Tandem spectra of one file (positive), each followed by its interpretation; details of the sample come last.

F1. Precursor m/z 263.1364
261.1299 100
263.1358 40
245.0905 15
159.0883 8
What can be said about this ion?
Best ion formula, uncertain: C12H20N2NaO3+. Another ion of the same compound would help confirm this. Retention time: 125 s.

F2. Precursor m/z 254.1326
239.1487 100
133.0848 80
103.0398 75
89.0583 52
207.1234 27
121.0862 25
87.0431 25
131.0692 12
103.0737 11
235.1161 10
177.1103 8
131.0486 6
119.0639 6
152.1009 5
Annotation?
Small ions: 87.0431 C4H7O2+. Retention time: 126 s.

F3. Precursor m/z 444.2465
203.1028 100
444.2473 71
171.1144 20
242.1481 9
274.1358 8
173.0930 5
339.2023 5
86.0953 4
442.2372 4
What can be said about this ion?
Formula candidates: C22H35N3NaO5+ (score 0.17, explains 72%). Retention time: 127 s.

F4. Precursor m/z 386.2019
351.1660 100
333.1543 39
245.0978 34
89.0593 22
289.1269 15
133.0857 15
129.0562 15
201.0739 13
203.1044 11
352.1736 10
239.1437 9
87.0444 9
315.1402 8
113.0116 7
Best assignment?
Small ions: 89.0593 C4H9O2+, 87.0444 C4H7O2+. Often a marker: 89.0593 (polyethylene glycol unit); isomers are possible. Retention time: 130 s.

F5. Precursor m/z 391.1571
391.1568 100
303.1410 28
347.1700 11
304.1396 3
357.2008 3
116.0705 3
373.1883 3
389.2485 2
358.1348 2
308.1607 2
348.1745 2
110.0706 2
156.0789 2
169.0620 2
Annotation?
Small ions: 116.0705 C5H10NO2+, 110.0706 C5H8N3+. Retention time: 130 s.

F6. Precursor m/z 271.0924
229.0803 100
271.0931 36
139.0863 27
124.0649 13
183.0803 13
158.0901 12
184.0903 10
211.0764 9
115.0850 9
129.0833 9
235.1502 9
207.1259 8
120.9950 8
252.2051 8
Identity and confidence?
Best ion formula, uncertain: C11H15N2O6+. This scan alone may not settle the call. Retention time: 131 s.

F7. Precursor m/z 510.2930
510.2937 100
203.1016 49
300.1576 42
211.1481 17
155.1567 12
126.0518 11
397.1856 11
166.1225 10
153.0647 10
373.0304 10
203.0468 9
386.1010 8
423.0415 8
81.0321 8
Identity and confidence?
Small ions: 166.1225 C10H16NO+. Retention time: 132 s.

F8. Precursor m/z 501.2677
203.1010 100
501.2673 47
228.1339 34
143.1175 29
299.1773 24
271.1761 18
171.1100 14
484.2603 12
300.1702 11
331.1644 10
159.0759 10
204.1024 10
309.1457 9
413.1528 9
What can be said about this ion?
Small ions: 159.0759 C6H11N2O3+. Retention time: 134 s.

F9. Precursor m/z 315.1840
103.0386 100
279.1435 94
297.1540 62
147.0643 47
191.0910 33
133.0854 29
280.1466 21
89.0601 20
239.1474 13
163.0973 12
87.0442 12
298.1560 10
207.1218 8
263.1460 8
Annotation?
Small ions: 103.0386 C4H7O3+, 89.0601 C4H9O2+, 87.0442 C4H7O2+. Often a marker: 89.0601 (polyethylene glycol unit); isomers are possible. Retention time: 135 s.

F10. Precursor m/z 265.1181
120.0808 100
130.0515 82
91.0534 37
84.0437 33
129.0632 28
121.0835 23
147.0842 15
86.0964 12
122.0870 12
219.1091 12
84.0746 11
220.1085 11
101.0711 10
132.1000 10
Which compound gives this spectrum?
C13H17N2O4+; most likely C13H16N2O4 as [M+H]+. No structure assigned. This scan alone may not settle the call. Retention time: 137 s.

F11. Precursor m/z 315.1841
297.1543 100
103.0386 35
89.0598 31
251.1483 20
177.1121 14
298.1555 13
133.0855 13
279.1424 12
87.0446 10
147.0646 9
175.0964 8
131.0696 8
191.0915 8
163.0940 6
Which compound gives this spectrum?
Likely magnesium adduct ion: MgC15H31O3S+. Retention time: 137 s.

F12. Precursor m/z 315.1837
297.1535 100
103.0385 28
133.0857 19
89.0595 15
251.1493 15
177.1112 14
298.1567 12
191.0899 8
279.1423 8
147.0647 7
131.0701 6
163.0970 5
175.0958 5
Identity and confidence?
Likely magnesium adduct ion: MgC15H31O3S+. Retention time: 137 s.

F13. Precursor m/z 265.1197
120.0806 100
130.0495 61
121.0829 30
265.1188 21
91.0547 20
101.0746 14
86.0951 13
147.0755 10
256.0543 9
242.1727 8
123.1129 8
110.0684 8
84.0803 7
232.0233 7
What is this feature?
C13H17N2O4+; most likely C13H16N2O4 as [M+H]+. No structure assigned. This scan alone may not settle the call. Retention time: 139 s.

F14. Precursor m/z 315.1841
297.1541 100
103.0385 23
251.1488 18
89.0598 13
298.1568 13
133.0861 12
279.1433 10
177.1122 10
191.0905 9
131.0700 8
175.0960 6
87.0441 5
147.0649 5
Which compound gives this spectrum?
Likely magnesium adduct ion: MgC15H31O3S+. Retention time: 139 s.

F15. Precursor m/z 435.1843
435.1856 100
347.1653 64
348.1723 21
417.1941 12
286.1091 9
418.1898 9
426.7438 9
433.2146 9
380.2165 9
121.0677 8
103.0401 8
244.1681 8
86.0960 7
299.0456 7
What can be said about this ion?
Formula candidates: C24H27N4O2S+ (score 0.09, explains 50%). Small ions: 86.0960 C5H12N+. Retention time: 140 s.

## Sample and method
Sample origin: Homo sapiens
Instrument: maXis
Study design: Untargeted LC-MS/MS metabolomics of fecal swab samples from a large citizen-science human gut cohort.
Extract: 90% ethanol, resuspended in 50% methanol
Clinical group: unhealthy (not otherwise specified)
Material: feces
Study: AmericanGut3K dataset
Accession: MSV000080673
